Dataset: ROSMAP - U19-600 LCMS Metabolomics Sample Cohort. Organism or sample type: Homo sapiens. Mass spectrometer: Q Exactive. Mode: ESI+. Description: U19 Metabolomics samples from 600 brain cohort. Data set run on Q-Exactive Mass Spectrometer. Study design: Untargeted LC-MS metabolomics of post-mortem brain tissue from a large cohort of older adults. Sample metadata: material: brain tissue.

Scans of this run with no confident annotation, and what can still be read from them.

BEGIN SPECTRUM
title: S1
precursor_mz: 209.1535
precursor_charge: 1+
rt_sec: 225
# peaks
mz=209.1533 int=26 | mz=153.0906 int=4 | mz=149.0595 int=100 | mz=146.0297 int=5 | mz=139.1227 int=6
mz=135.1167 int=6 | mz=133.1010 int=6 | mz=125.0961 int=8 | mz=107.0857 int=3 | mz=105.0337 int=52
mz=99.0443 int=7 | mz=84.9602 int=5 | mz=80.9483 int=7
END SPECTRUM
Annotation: Ion formula probably C13H21O2+. Much of the strong signal is not assigned to this ion.

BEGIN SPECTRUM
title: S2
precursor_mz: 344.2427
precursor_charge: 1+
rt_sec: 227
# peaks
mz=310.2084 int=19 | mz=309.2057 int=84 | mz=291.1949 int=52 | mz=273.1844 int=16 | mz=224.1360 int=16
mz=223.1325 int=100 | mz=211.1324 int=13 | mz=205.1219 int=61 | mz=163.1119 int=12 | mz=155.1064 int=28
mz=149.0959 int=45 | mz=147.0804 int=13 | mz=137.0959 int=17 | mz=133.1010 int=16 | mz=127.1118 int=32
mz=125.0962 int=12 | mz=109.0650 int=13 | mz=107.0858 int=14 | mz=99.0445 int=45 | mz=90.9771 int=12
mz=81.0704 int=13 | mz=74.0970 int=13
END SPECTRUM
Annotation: Neutral losses: H2O + NH3 to 309.2057. C18H34NO5+; most likely C18H30O5 as [M+NH4]+. No structure assigned. Confidence 0.87.

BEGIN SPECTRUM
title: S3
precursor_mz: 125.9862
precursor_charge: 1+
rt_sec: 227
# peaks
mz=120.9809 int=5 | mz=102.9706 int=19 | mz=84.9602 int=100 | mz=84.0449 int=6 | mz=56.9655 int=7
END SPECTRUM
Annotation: Probably not a sample metabolite as such: calcium adduct ion, CaC3H4NO2+. Confidence 0.65.

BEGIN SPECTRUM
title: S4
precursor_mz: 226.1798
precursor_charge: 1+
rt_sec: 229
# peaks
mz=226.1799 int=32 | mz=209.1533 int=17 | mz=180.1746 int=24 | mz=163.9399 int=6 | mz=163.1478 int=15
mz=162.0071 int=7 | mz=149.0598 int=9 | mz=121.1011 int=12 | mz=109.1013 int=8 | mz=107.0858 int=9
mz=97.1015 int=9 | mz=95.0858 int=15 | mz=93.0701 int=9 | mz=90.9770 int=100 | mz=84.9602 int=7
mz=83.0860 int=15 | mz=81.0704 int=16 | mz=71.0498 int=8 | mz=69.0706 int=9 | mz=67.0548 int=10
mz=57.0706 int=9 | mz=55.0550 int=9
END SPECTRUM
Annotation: Neutral losses: NH3 to 209.1533, CH2O2 to 180.1746. Assigned ions: 209.1533 C13H21O2+, 180.1746 C12H22N+, 163.1478 C12H19+, 95.0858 C7H11+, 83.0860 C6H11+, 81.0704 C6H9+. Ion formula probably C13H24NO2+. Confidence 0.88.

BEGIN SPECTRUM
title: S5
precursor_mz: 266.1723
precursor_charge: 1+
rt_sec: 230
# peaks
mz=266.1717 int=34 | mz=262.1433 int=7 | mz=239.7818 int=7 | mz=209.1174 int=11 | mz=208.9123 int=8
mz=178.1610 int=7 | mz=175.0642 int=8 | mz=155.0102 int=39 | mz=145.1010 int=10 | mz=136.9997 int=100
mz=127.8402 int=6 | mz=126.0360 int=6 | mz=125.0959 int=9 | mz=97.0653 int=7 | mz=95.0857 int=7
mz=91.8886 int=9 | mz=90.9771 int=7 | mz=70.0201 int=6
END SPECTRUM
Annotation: Ion formula C13H25NNaO3+; adduct and structure open. This ion alone may not settle the call.

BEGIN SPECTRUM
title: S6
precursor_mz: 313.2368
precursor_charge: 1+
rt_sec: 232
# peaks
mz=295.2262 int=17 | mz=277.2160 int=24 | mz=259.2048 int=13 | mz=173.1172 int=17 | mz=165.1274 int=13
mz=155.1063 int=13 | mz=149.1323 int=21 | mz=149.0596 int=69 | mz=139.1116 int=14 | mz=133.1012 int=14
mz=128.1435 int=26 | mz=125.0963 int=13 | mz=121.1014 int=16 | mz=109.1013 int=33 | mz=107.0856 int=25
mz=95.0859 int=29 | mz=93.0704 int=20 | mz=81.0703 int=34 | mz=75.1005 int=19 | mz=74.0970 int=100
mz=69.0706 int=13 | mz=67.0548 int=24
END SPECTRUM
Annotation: Neutral losses: H2O to 295.2262, 2 H2O to 277.2160, 3 H2O to 259.2048. Fragment formulas: 149.0596 C9H9O2+, 81.0703 C6H9+. C18H33O4+; most likely C18H32O4 as [M+H]+. No structure assigned. Confidence 0.80.

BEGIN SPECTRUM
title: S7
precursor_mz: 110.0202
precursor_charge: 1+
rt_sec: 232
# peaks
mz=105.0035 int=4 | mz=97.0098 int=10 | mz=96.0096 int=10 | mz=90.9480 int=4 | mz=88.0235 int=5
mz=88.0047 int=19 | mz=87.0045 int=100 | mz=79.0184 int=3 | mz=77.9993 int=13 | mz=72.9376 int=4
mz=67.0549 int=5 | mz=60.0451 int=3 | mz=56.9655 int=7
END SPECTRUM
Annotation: Probably not a sample metabolite as such: magnesium adduct ion, MgC2H4N3O+. A better scan would help confirm this. Confidence 0.89.

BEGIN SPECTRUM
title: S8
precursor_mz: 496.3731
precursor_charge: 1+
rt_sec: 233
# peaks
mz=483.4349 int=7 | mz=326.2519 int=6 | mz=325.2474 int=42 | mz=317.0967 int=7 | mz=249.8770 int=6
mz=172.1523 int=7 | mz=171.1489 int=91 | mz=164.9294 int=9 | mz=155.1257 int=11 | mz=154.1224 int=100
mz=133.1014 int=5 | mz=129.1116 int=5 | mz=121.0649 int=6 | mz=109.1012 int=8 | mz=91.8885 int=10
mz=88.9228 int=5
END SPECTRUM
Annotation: Fragments with one fitting formula: 171.1489 C9H19N2O+, 154.1224 C9H16NO+, 109.1012 C8H13+. Formula: undetermined. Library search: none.

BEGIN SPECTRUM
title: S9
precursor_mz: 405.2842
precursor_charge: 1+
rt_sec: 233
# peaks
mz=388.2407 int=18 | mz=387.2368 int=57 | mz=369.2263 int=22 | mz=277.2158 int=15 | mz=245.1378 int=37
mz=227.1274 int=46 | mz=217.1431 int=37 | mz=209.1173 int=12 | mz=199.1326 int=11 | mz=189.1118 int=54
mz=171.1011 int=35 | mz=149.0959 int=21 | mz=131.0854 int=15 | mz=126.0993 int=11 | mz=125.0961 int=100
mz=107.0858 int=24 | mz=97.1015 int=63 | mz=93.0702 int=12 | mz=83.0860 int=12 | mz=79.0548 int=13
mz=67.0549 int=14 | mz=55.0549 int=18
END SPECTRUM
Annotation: C21H41O7+; most likely C21H40O7 as [M+H]+. No structure assigned. Class: Fatty Acyls. A better scan would help confirm this. Confidence 0.92.

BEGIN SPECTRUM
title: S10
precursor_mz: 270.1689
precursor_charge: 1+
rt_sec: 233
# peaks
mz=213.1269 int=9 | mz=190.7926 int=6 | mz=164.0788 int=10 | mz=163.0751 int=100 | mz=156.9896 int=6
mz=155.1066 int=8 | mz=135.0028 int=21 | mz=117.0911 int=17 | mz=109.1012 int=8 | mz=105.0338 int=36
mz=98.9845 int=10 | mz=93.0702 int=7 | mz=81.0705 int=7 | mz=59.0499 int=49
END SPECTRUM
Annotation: Ion formula probably C14H24NO4+. A better scan would help confirm this. Much of the strong signal is not assigned to this ion.

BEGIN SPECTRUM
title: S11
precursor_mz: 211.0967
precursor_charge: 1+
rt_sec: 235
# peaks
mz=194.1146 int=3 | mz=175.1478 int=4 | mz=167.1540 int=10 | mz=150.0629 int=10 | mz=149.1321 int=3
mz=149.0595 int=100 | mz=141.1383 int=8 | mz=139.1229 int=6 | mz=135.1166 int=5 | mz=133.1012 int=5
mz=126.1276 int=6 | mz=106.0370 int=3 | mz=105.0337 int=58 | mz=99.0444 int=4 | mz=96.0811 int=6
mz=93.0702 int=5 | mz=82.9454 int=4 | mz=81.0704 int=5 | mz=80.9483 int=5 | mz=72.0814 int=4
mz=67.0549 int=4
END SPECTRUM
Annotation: [M+H]+ of C11H14O4, probably 2-(2-Hydroxyethoxy)ethyl benzoate, O=C(OCCOCCO)c1ccccc1. Class: Benzene and substituted derivatives. Confidence 0.71.
Ranked candidates for C11H14O4 [M+H]+: 2-(2-Hydroxyethoxy)ethyl benzoate, O=C(OCCOCCO)c1ccccc1, p=0.71; none of these, p=0.29

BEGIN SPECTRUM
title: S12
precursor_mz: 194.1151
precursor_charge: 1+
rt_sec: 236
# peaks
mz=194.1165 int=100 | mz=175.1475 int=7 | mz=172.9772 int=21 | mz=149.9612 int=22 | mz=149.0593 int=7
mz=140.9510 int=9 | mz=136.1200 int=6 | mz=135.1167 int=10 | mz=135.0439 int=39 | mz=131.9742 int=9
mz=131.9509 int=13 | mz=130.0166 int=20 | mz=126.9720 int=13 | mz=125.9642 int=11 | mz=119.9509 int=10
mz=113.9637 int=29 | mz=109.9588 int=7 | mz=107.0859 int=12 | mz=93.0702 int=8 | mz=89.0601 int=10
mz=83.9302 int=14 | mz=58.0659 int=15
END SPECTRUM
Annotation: Likely inorganic or metal-containing ion. A better scan would help confirm this. Confidence 0.78.

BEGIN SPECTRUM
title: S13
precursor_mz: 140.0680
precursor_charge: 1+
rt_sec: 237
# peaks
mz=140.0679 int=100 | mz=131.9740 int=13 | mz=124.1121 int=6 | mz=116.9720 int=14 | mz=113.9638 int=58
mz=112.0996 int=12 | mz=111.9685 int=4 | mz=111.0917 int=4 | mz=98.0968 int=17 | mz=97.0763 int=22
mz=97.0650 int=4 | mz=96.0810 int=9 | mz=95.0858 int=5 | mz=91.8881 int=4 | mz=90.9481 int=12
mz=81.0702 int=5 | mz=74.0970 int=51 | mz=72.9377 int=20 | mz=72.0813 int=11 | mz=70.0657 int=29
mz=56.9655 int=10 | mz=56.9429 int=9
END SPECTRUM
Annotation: Ion formula probably C5H11NNaO2+. The call may need more than this one scan. Much of the strong signal is not assigned to this ion.

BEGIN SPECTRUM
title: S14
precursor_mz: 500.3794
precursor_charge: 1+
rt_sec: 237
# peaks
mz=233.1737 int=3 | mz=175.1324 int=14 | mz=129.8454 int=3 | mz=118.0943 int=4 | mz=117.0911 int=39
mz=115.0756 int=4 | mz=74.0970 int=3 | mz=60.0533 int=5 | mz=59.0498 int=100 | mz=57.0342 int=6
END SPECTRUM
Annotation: [M+NH4]+ of C24H50O9, probably PPG (8), CC(O)COC(C)COC(C)COC(C)COC(C)COC(C)COC(C)COC(C)CO. Class: Organooxygen compounds. Confidence 0.72.
Ranked candidates for C24H50O9 [M+NH4]+: PPG (8), CC(O)COC(C)COC(C)COC(C)COC(C)COC(C)COC(C)COC(C)CO, p=0.72; CC(O)COC(C)COC(C)COC(C)COCC(C)OCC(C)OCC(C)OCC(C)O, p=0.06; none of these, p=0.22

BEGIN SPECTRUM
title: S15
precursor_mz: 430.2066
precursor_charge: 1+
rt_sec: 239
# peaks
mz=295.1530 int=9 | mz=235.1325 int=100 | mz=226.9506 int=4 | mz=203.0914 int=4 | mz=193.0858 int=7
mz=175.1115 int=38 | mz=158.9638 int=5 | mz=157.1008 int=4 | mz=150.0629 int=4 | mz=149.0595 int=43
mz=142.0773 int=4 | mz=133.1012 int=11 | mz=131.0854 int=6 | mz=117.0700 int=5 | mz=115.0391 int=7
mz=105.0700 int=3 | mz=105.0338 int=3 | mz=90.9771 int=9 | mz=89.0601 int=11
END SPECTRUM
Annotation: C20H32NO9+; most likely C20H28O9 as [M+NH4]+. No structure assigned. A better scan would help confirm this. Confidence 0.92.
Ranked candidates for C20H28O9 [M+NH4]+: O=C(CCCC(=O)OCCOCCOC(=O)c1ccccc1)OCCOCCO (in silico), p=0.11; none of these, p=0.89
